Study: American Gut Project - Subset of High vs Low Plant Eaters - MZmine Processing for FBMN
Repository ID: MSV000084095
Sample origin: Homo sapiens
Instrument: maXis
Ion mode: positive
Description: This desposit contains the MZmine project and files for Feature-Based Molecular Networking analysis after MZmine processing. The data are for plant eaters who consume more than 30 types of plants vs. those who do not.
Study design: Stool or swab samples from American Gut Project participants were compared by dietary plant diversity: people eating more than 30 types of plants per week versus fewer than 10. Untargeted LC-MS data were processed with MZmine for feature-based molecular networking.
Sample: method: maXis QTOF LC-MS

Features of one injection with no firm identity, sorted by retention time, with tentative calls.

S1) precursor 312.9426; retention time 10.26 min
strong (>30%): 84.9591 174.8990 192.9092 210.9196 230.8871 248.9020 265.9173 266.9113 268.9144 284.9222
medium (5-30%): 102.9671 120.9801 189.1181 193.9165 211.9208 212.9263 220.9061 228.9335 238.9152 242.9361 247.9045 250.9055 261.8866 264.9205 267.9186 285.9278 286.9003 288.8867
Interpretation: Likely inorganic or metal-containing ion. Estimated probability 0.65.

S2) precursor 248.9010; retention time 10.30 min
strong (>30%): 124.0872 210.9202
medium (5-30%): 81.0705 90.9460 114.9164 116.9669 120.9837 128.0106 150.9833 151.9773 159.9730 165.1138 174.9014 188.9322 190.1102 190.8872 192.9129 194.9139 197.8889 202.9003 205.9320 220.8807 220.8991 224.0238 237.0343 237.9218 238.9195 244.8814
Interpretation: Likely inorganic or metal-containing ion. Estimated probability 0.65.

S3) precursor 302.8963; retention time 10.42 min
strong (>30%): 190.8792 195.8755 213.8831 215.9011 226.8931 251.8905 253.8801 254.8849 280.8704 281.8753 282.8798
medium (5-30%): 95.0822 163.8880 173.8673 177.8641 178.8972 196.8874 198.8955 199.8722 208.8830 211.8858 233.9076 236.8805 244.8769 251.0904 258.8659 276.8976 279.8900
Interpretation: Likely inorganic or metal-containing ion. Estimated probability 0.65.
